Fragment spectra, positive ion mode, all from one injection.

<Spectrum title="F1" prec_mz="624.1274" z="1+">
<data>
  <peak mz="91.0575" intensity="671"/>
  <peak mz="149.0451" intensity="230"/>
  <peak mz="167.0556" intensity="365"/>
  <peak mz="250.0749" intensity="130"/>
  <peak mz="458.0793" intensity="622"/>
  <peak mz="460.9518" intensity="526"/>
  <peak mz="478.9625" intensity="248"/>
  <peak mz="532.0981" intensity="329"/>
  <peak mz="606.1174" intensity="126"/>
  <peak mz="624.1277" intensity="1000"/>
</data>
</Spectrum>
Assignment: Losses from the precursor: H2O to 606.1174. RT = 605 s

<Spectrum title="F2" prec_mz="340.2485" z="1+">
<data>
  <peak mz="85.0649" intensity="516" annotation="C5H9O+"/>
  <peak mz="91.0543" intensity="874" annotation="C7H7+"/>
  <peak mz="95.0855" intensity="1000" annotation="C7H11+"/>
  <peak mz="109.1012" intensity="305" annotation="C8H13+"/>
  <peak mz="113.0961" intensity="570" annotation="C7H13O+"/>
  <peak mz="154.1227" intensity="363" annotation="C9H16NO+"/>
  <peak mz="155.1430" intensity="281" annotation="C10H19O+"/>
  <peak mz="287.2006" intensity="360" annotation="C19H27O2+ (loss of 2 H2O + NH3)"/>
  <peak mz="302.2848" intensity="247"/>
  <peak mz="305.2110" intensity="528" annotation="C19H29O3+ (loss of H2O + NH3)"/>
</data>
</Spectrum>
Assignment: Best ion formula, uncertain: C19H34NO4+. RT = 582 s

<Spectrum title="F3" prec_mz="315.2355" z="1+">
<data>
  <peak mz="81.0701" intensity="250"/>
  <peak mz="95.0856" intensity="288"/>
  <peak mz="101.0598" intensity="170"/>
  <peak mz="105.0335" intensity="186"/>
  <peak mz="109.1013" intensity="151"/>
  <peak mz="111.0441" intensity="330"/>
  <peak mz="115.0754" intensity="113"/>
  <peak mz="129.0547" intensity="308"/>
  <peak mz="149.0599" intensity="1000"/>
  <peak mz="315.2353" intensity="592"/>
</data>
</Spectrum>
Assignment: By mass alone: 115.0754 C6H11O2+, 111.0441 C6H7O2+, 109.1013 C8H13+, 101.0598 C5H9O2+, 95.0856 C7H11+, 81.0701 C6H9+. RT = 600 s

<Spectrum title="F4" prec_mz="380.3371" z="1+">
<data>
  <peak mz="85.1013" intensity="432" annotation="C6H13+"/>
  <peak mz="87.0806" intensity="81" annotation="C5H11O+"/>
  <peak mz="89.0598" intensity="1000"/>
  <peak mz="103.0754" intensity="142" annotation="C5H11O2+"/>
  <peak mz="133.0859" intensity="312"/>
  <peak mz="195.1228" intensity="617" annotation="C8H19O5+"/>
  <peak mz="229.2163" intensity="79"/>
  <peak mz="243.2320" intensity="152"/>
  <peak mz="363.3109" intensity="167" annotation="C20H43O5+ (loss of NH3)"/>
  <peak mz="380.3333" intensity="70" annotation="C20H46NO5+ (precursor)"/>
</data>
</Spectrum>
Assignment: Likely 3,6,9,12-Tetraoxatetracosan-1-ol, CCCCCCCCCCCCOCCOCCOCCOCCO or a close isomer (C20H42O5, [M+NH4]+). RT = 655 s.
Ranked candidates for C20H42O5 [M+NH4]+: 0.32 3,6,9,12-Tetraoxatetracosan-1-ol, CCCCCCCCCCCCOCCOCCOCCOCCO | 0.07 CCCCCCCCCCOCCOCCOCC(C)OCC(C)O (in silico) | 0.61 not listed

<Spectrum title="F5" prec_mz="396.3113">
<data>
  <peak mz="109.1012" intensity="431" annotation="C8H13+"/>
  <peak mz="123.1168" intensity="378" annotation="C9H15+"/>
  <peak mz="133.0649" intensity="256" annotation="C9H9O+"/>
  <peak mz="168.1384" intensity="919" annotation="C10H18NO+"/>
  <peak mz="169.1224" intensity="634" annotation="C10H17O2+"/>
  <peak mz="182.1541" intensity="1000" annotation="C11H20NO+"/>
  <peak mz="186.1489" intensity="760" annotation="C10H20NO2+"/>
  <peak mz="196.1697" intensity="384" annotation="C12H22NO+"/>
  <peak mz="200.1646" intensity="695" annotation="C11H22NO2+"/>
  <peak mz="378.3011" intensity="261" annotation="C23H40NO3+ (loss of H2O)"/>
</data>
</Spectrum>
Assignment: Best ion formula, uncertain: C23H42NO4+. A better scan would help confirm this. RT = 604 s

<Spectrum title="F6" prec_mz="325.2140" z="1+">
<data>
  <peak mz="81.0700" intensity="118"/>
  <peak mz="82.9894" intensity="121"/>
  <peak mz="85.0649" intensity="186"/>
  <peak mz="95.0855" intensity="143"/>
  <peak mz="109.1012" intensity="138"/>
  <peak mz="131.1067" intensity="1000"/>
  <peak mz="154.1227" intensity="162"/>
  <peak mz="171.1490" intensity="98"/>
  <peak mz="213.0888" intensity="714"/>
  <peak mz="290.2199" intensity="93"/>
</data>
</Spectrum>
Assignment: By mass alone: 171.1490 C9H19N2O+, 154.1227 C9H16NO+, 131.1067 C7H15O2+, 109.1012 C8H13+, 95.0855 C7H11+, 85.0649 C5H9O+, 81.0700 C6H9+. RT = 614 s

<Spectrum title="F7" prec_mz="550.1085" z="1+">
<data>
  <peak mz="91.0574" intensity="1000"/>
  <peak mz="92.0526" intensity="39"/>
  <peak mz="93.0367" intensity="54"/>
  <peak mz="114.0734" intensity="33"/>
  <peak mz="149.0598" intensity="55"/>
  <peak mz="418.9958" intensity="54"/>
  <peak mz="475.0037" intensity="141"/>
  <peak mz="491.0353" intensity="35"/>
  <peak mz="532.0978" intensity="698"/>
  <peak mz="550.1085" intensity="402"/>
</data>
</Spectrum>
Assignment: Losses from the precursor: H2O to 532.0978. Tentative formulas, best first: C28H25NO7PS+ (76% of fragment height); C17H28NO17S+ (73% of fragment height); C29H25ClNO6S+ (76% of fragment height). Top candidate: [M+H]+ of C28H24NO7PS. Assuming C28H25NO7PS+: main product ions: 532.0978 C28H23NO6PS+, 149.0598 C9H9O2+, 93.0367 C3H9OS+, 91.0574 C4H11S+. RT = 595 s

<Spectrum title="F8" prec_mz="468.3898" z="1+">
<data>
  <peak mz="85.1013" intensity="81" annotation="C6H13+"/>
  <peak mz="89.0598" intensity="1000"/>
  <peak mz="133.0860" intensity="644"/>
  <peak mz="140.1071" intensity="32"/>
  <peak mz="163.0755" intensity="42" annotation="C10H11O2+"/>
  <peak mz="177.1122" intensity="179"/>
  <peak mz="195.1227" intensity="44" annotation="C8H19O5+"/>
  <peak mz="239.1485" intensity="38"/>
  <peak mz="283.1753" intensity="558" annotation="C12H27O7+"/>
  <peak mz="451.3632" intensity="41" annotation="C24H51O7+ (loss of NH3)"/>
</data>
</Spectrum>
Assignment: Ion C24H54NO7+, likely [M+NH4]+ of C24H50O7; structure open. RT = 653 s.
Ranked candidates for C24H50O7 [M+NH4]+: 0.38 Hexaethylene glycol monododecyl ether, CCCCCCCCCCCCOCCOCCOCCOCCOCCOCCO | 0.05 CCCCCCCCCCC(C)OCCOCCOCCOCCOCCOCCO (in silico) | 0.57 not listed

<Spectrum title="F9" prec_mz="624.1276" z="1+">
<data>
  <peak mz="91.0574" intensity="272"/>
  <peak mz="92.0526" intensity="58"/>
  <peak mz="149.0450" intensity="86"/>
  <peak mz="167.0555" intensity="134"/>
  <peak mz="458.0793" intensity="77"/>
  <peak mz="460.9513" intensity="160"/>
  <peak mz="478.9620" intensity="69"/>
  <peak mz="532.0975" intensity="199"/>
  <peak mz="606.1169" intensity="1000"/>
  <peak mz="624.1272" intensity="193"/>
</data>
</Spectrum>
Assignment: Losses from the precursor: H2O to 606.1169. By mass alone: 149.0450 C5H9O5+. RT = 611 s

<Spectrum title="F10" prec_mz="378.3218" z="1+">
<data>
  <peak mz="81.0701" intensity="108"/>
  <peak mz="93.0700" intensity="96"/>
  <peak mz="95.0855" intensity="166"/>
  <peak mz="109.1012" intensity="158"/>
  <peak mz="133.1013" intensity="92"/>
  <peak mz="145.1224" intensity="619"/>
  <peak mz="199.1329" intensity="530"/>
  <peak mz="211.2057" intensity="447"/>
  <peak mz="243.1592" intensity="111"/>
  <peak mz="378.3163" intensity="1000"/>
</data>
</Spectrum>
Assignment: By mass alone: 145.1224 C8H17O2+, 133.1013 C10H13+, 109.1012 C8H13+, 95.0855 C7H11+, 93.0700 C7H9+, 81.0701 C6H9+. Tentative formulas, best first: C20H44NO5+ (79% of fragment height). RT = 625 s

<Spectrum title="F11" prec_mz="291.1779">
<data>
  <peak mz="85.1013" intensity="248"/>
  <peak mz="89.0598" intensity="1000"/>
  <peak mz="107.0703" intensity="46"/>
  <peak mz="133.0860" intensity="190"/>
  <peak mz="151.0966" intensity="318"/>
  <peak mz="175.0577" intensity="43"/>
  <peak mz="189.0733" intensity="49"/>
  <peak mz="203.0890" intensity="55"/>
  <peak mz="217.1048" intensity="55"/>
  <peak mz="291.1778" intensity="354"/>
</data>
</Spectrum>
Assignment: Best ion formula, uncertain: C18H27OS+. A better scan would help confirm this. Much of the strong signal is not assigned to this ion. RT = 627 s

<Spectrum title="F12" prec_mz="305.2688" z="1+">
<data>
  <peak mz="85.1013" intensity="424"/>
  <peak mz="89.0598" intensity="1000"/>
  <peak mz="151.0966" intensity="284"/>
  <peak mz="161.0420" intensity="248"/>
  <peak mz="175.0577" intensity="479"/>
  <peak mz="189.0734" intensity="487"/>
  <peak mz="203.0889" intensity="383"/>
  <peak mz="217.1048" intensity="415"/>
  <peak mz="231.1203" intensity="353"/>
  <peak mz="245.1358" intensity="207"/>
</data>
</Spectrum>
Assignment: Ion C17H37O4+, likely [M+H]+ of C17H36O4; structure open. RT = 646 s

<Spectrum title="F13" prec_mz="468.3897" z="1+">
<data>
  <peak mz="85.1013" intensity="293" annotation="C6H13+"/>
  <peak mz="89.0598" intensity="1000"/>
  <peak mz="97.1013" intensity="58" annotation="C7H13+"/>
  <peak mz="107.0856" intensity="65" annotation="C8H11+"/>
  <peak mz="111.1169" intensity="54" annotation="C8H15+"/>
  <peak mz="133.0860" intensity="674"/>
  <peak mz="177.1123" intensity="203"/>
  <peak mz="195.1228" intensity="39"/>
  <peak mz="283.1754" intensity="299" annotation="C12H27O7+"/>
  <peak mz="451.3633" intensity="285" annotation="C24H51O7+ (loss of NH3)"/>
</data>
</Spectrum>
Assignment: Ion C24H54NO7+, likely [M+NH4]+ of C24H50O7; structure open. RT = 641 s.
Ranked candidates for C24H50O7 [M+NH4]+: 0.38 Hexaethylene glycol monododecyl ether, CCCCCCCCCCCCOCCOCCOCCOCCOCCOCCO | 0.05 CCCCCCCCCCC(C)OCCOCCOCCOCCOCCOCCO (in silico) | 0.57 not listed

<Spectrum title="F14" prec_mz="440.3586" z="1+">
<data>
  <peak mz="89.0598" intensity="670" annotation="C4H9O2+"/>
  <peak mz="115.1118" intensity="260" annotation="C7H15O+"/>
  <peak mz="117.0911" intensity="242" annotation="C6H13O2+"/>
  <peak mz="119.0492" intensity="294" annotation="C8H7O+"/>
  <peak mz="133.0860" intensity="587" annotation="C6H13O3+"/>
  <peak mz="140.1071" intensity="286"/>
  <peak mz="154.1228" intensity="1000" annotation="C9H16NO+"/>
  <peak mz="163.0755" intensity="299" annotation="C10H11O2+"/>
  <peak mz="172.1333" intensity="501" annotation="C9H18NO2+"/>
  <peak mz="173.1537" intensity="524" annotation="C10H21O2+"/>
</data>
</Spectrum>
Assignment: Ion formula C22H50NO7+; adduct and structure open. Class: Organooxygen compounds. A better scan would help confirm this. RT = 609 s

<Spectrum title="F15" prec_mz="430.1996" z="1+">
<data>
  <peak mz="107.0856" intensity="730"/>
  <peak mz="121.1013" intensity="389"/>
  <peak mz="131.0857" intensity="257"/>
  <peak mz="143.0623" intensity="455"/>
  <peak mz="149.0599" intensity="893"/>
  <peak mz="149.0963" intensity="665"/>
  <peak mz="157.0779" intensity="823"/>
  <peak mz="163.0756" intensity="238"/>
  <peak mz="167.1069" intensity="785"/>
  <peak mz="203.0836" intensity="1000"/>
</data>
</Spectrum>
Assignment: By mass alone: 167.1069 C10H15O2+, 149.0963 C10H13O+, 131.0857 C10H11+, 121.1013 C9H13+, 107.0856 C8H11+. Tentative formulas, best first: C20H33NO7P+ (96% of fragment height). RT = 598 s

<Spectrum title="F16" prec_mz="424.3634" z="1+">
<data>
  <peak mz="85.1013" intensity="308" annotation="C6H13+"/>
  <peak mz="89.0598" intensity="1000"/>
  <peak mz="97.1013" intensity="60" annotation="C7H13+"/>
  <peak mz="133.0860" intensity="721"/>
  <peak mz="151.0967" intensity="65" annotation="C6H15O4+"/>
  <peak mz="177.1123" intensity="147"/>
  <peak mz="195.1228" intensity="59" annotation="C8H19O5+"/>
  <peak mz="196.1697" intensity="63" annotation="C12H22NO+"/>
  <peak mz="239.1491" intensity="426" annotation="C10H23O6+"/>
  <peak mz="407.3371" intensity="384" annotation="C22H47O6+ (loss of NH3)"/>
</data>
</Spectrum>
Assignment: Likely Laureth-5, CCCCCCCCCCCCOCCOCCOCCOCCOCCO or a close isomer (C22H46O6, [M+NH4]+). RT = 644 s.
Ranked candidates for C22H46O6 [M+NH4]+: 0.81 Laureth-5, CCCCCCCCCCCCOCCOCCOCCOCCOCCO | 0.19 not listed

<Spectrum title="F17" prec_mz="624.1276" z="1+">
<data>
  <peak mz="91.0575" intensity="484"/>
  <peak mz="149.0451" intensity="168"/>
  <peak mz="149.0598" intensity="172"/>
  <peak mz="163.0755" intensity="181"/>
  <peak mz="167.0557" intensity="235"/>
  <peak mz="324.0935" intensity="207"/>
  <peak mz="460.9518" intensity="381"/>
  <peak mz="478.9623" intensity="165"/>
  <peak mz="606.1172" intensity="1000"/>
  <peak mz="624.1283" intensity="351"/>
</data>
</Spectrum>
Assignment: Losses from the precursor: H2O to 606.1172. RT = 617 s

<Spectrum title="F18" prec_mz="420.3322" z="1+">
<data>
  <peak mz="95.0856" intensity="84" annotation="C7H11+"/>
  <peak mz="103.0754" intensity="123" annotation="C5H11O2+"/>
  <peak mz="105.0335" intensity="77" annotation="C7H5O+"/>
  <peak mz="109.1013" intensity="136" annotation="C8H13+"/>
  <peak mz="127.1118" intensity="80" annotation="C8H15O+"/>
  <peak mz="149.0598" intensity="151" annotation="C9H9O2+"/>
  <peak mz="163.0754" intensity="64" annotation="C10H11O2+"/>
  <peak mz="183.1381" intensity="168" annotation="C11H19O2+"/>
  <peak mz="199.1329" intensity="1000" annotation="C11H19O3+"/>
  <peak mz="327.2529" intensity="126" annotation="C19H35O4+ (loss of C3H11NO2)"/>
</data>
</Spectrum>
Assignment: [M+NH4]+ of C22H42O6; a weak lead is Bis(2-butoxyethyl) decanedioate, CCCCOCCOC(=O)CCCCCCCCC(=O)OCCOCCCC or something close to it. RT = 654 s

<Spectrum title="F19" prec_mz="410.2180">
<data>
  <peak mz="81.0701" intensity="152" annotation="C6H9+"/>
  <peak mz="105.0335" intensity="190" annotation="C7H5O+"/>
  <peak mz="109.0649" intensity="75" annotation="C7H9O+"/>
  <peak mz="111.0441" intensity="133" annotation="C6H7O2+"/>
  <peak mz="137.0598" intensity="217" annotation="C8H9O2+"/>
  <peak mz="149.0599" intensity="74" annotation="C9H9O2+"/>
  <peak mz="155.0704" intensity="429" annotation="C8H11O3+"/>
  <peak mz="163.0755" intensity="1000" annotation="C10H11O2+"/>
  <peak mz="183.1745" intensity="177" annotation="C12H23O+"/>
  <peak mz="239.1280" intensity="218" annotation="C13H19O4+"/>
</data>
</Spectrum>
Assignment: Best ion formula, uncertain: C21H32NO7+. A better scan would help confirm this. RT = 585 s

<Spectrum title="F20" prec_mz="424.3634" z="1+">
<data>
  <peak mz="85.1013" intensity="560" annotation="C6H13+"/>
  <peak mz="89.0598" intensity="1000"/>
  <peak mz="117.0911" intensity="68" annotation="C6H13O2+"/>
  <peak mz="133.0860" intensity="533"/>
  <peak mz="151.0967" intensity="109" annotation="C6H15O4+"/>
  <peak mz="163.0755" intensity="73"/>
  <peak mz="177.1122" intensity="84"/>
  <peak mz="239.1491" intensity="292" annotation="C10H23O6+"/>
  <peak mz="273.2426" intensity="79"/>
  <peak mz="407.3371" intensity="271" annotation="C22H47O6+ (loss of NH3)"/>
</data>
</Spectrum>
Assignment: Likely Laureth-5, CCCCCCCCCCCCOCCOCCOCCOCCOCCO or a close isomer (C22H46O6, [M+NH4]+). RT = 650 s.
Ranked candidates for C22H46O6 [M+NH4]+: 0.80 Laureth-5, CCCCCCCCCCCCOCCOCCOCCOCCOCCO | 0.20 not listed

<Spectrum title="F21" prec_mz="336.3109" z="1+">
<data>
  <peak mz="85.1013" intensity="264" annotation="C6H13+"/>
  <peak mz="89.0598" intensity="857"/>
  <peak mz="99.1168" intensity="25"/>
  <peak mz="107.0704" intensity="62" annotation="C4H11O3+"/>
  <peak mz="133.0860" intensity="267"/>
  <peak mz="151.0966" intensity="1000" annotation="C6H15O4+"/>
  <peak mz="179.0916" intensity="26"/>
  <peak mz="185.1327" intensity="31"/>
  <peak mz="295.2092" intensity="41"/>
  <peak mz="319.2849" intensity="220" annotation="C18H39O4+ (loss of NH3)"/>
</data>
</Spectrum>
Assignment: Likely Triethylene Glycol Monododecyl Ether, CCCCCCCCCCCCOCCOCCOCCO or a close isomer (C18H38O4, [M+NH4]+). RT = 651 s.
Ranked candidates for C18H38O4 [M+NH4]+: 0.72 Triethylene Glycol Monododecyl Ether, CCCCCCCCCCCCOCCOCCOCCO | 0.06 2-[2-[2-(10-methylundecoxy)ethoxy]ethoxy]ethanol, CC(C)CCCCCCCCCOCCOCCOCCO | 0.05 2-[2-[2-(3-methylundecoxy)ethoxy]ethoxy]ethanol, CCCCCCCCC(C)CCOCCOCCOCCO | 0.04 2-[2-[2-(9-methylundecoxy)ethoxy]ethoxy]ethanol, CCC(C)CCCCCCCCOCCOCCOCCO | 0.03 2-[2-[2-(5-methylundecoxy)ethoxy]ethoxy]ethanol, CCCCCCC(C)CCCCOCCOCCOCCO | 0.10 not listed

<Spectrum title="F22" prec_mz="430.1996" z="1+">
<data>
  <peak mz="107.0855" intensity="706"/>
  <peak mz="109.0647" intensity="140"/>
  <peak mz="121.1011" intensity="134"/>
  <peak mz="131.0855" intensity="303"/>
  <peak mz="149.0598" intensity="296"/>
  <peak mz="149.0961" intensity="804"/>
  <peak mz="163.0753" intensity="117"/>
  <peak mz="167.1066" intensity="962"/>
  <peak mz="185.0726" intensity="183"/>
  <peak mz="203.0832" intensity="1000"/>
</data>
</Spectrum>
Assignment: By mass alone: 149.0961 C10H13O+, 131.0855 C10H11+, 121.1011 C9H13+, 109.0647 C7H9O+, 107.0855 C8H11+. Tentative formulas, best first: C20H33NO7P+ (100% of fragment height). RT = 613 s

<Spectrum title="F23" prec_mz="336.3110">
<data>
  <peak mz="85.1014" intensity="201" annotation="C6H13+"/>
  <peak mz="89.0598" intensity="1000"/>
  <peak mz="90.0631" intensity="217"/>
  <peak mz="133.0860" intensity="319"/>
  <peak mz="134.0893" intensity="125"/>
  <peak mz="151.0966" intensity="276" annotation="C6H15O4+"/>
  <peak mz="195.1229" intensity="106"/>
  <peak mz="213.1851" intensity="393"/>
  <peak mz="291.2541" intensity="131" annotation="C16H35O4+ (loss of C2H7N)"/>
  <peak mz="295.2100" intensity="88"/>
</data>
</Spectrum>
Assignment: Likely Triethylene Glycol Monododecyl Ether, CCCCCCCCCCCCOCCOCCOCCO or a close isomer (C18H38O4, [M+NH4]+). RT = 626 s.
Ranked candidates for C18H38O4 [M+NH4]+: 0.43 Triethylene Glycol Monododecyl Ether, CCCCCCCCCCCCOCCOCCOCCO | 0.57 not listed

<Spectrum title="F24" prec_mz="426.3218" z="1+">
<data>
  <peak mz="105.0336" intensity="96" annotation="C7H5O+"/>
  <peak mz="107.0856" intensity="104" annotation="C8H11+"/>
  <peak mz="109.1013" intensity="114" annotation="C8H13+"/>
  <peak mz="149.0599" intensity="103" annotation="C9H9O2+"/>
  <peak mz="154.1227" intensity="1000" annotation="C9H16NO+"/>
  <peak mz="163.0755" intensity="255" annotation="C10H11O2+"/>
  <peak mz="172.1333" intensity="461" annotation="C9H18NO2+"/>
  <peak mz="182.1541" intensity="116" annotation="C11H20NO+"/>
  <peak mz="201.0274" intensity="130"/>
  <peak mz="390.3006" intensity="94" annotation="C24H40NO3+ (loss of 2 H2O)"/>
</data>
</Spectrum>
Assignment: Best ion formula, uncertain: C24H44NO5+. A better scan would help confirm this. RT = 598 s

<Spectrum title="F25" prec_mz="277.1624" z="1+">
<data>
  <peak mz="83.0857" intensity="55" annotation="C6H11+"/>
  <peak mz="89.0598" intensity="77"/>
  <peak mz="161.0421" intensity="52" annotation="C10H9S+"/>
  <peak mz="175.0578" intensity="117" annotation="C11H11S+"/>
  <peak mz="177.0734" intensity="50" annotation="C11H13S+"/>
  <peak mz="181.0683" intensity="43" annotation="C10H13OS+ (loss of C7H12)"/>
  <peak mz="189.0734" intensity="201" annotation="C12H13S+ (loss of C5H12O)"/>
  <peak mz="203.0890" intensity="168" annotation="C13H15S+ (loss of C4H10O)"/>
  <peak mz="217.1048" intensity="90" annotation="C14H17S+ (loss of C3H8O)"/>
  <peak mz="277.1622" intensity="1000" annotation="C17H25OS+ (precursor)"/>
</data>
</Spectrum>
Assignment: Best ion formula, uncertain: C17H25OS+. A better scan would help confirm this. RT = 603 s

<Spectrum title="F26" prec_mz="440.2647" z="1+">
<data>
  <peak mz="79.0544" intensity="90" annotation="C6H7+"/>
  <peak mz="85.0649" intensity="594" annotation="C5H9O+"/>
  <peak mz="93.0699" intensity="351" annotation="C7H9+"/>
  <peak mz="105.0335" intensity="184" annotation="C7H5O+"/>
  <peak mz="107.0855" intensity="368" annotation="C8H11+"/>
  <peak mz="109.0648" intensity="167" annotation="C7H9O+"/>
  <peak mz="135.0804" intensity="314" annotation="C9H11O+"/>
  <peak mz="153.0910" intensity="770" annotation="C9H13O2+"/>
  <peak mz="163.0754" intensity="1000" annotation="C10H11O2+"/>
  <peak mz="239.1278" intensity="368" annotation="C13H19O4+"/>
</data>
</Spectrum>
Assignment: Ion C23H38NO7+, likely [M+NH4]+ of C23H34O7; structure open. RT = 622 s

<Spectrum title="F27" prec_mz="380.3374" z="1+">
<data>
  <peak mz="85.1013" intensity="450" annotation="C6H13+"/>
  <peak mz="89.0598" intensity="1000"/>
  <peak mz="97.1012" intensity="47" annotation="C7H13+"/>
  <peak mz="107.0703" intensity="72" annotation="C4H11O3+"/>
  <peak mz="111.1168" intensity="33"/>
  <peak mz="133.0859" intensity="569"/>
  <peak mz="151.0965" intensity="94" annotation="C6H15O4+"/>
  <peak mz="177.1122" intensity="135"/>
  <peak mz="195.1228" intensity="976" annotation="C8H19O5+"/>
  <peak mz="363.3107" intensity="657" annotation="C20H43O5+ (loss of NH3)"/>
</data>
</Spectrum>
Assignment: Likely 3,6,9,12-Tetraoxatetracosan-1-ol, CCCCCCCCCCCCOCCOCCOCCOCCO or a close isomer (C20H42O5, [M+NH4]+). Class: Organooxygen compounds. RT = 642 s.
Ranked candidates for C20H42O5 [M+NH4]+: 0.83 3,6,9,12-Tetraoxatetracosan-1-ol, CCCCCCCCCCCCOCCOCCOCCOCCO | 0.06 2-[2-[2-[2-(3-methylundecoxy)ethoxy]ethoxy]ethoxy]ethanol, CCCCCCCCC(C)CCOCCOCCOCCOCCO | 0.11 not listed

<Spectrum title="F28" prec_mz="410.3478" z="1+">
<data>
  <peak mz="85.1013" intensity="260" annotation="C6H13+"/>
  <peak mz="89.0598" intensity="1000"/>
  <peak mz="105.0336" intensity="82" annotation="C7H5O+"/>
  <peak mz="133.0860" intensity="539"/>
  <peak mz="149.0599" intensity="109"/>
  <peak mz="163.0755" intensity="169"/>
  <peak mz="177.1123" intensity="116"/>
  <peak mz="195.1229" intensity="59" annotation="C8H19O5+"/>
  <peak mz="239.1490" intensity="267" annotation="C10H23O6+"/>
  <peak mz="393.3215" intensity="274" annotation="C21H45O6+ (loss of NH3)"/>
</data>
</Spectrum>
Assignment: [M+NH4]+ of C21H44O6; a weak lead is 2-[2-[2-[2-(2-undecoxyethoxy)ethoxy]ethoxy]ethoxy]ethanol, CCCCCCCCCCCOCCOCCOCCOCCOCCO or something close to it. RT = 644 s.
Ranked candidates for C21H44O6 [M+NH4]+: 0.63 2-[2-[2-[2-(2-undecoxyethoxy)ethoxy]ethoxy]ethoxy]ethanol, CCCCCCCCCCCOCCOCCOCCOCCOCCO | 0.05 CC(C)CCCCCCCCOCCOCCOCCOCCOCCO | 0.32 not listed

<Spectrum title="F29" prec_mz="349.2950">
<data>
  <peak mz="83.0858" intensity="49" annotation="C6H11+"/>
  <peak mz="85.1014" intensity="344" annotation="C6H13+"/>
  <peak mz="89.0599" intensity="1000"/>
  <peak mz="95.0857" intensity="51" annotation="C7H11+"/>
  <peak mz="107.0703" intensity="76" annotation="C4H11O3+"/>
  <peak mz="133.0861" intensity="375"/>
  <peak mz="149.0964" intensity="69" annotation="C10H13O+"/>
  <peak mz="151.0968" intensity="79" annotation="C6H15O4+"/>
  <peak mz="177.1125" intensity="62"/>
  <peak mz="195.1230" intensity="236" annotation="C8H19O5+"/>
</data>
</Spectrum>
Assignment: [M+H]+ of C19H40O5; a weak lead is 2-[2-[2-(2-undecoxyethoxy)ethoxy]ethoxy]ethanol, CCCCCCCCCCCOCCOCCOCCOCCO or something close to it. Class: Organooxygen compounds. RT = 645 s.
Ranked candidates for C19H40O5 [M+H]+: 0.54 2-[2-[2-(2-undecoxyethoxy)ethoxy]ethoxy]ethanol, CCCCCCCCCCCOCCOCCOCCOCCO | 0.05 2-[2-[2-[2-(3-methyldecoxy)ethoxy]ethoxy]ethoxy]ethanol, CCCCCCCC(C)CCOCCOCCOCCOCCO | 0.41 not listed

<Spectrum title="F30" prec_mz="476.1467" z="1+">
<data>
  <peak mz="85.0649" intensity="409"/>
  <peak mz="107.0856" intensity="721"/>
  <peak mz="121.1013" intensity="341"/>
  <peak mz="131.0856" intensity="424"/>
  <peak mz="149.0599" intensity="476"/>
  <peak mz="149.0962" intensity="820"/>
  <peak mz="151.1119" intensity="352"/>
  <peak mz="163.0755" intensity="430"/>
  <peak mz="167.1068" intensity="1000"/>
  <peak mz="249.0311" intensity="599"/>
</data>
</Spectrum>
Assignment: By mass alone: 167.1068 C10H15O2+, 151.1119 C10H15O+, 149.0962 C10H13O+, 131.0856 C10H11+, 121.1013 C9H13+, 107.0856 C8H11+, 85.0649 C5H9O+. Tentative formulas, best first: C23H27NO8P+ (100% of fragment height). RT = 616 s

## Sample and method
Source given for the study: environmental samples
MS platform: Q Exactive
Study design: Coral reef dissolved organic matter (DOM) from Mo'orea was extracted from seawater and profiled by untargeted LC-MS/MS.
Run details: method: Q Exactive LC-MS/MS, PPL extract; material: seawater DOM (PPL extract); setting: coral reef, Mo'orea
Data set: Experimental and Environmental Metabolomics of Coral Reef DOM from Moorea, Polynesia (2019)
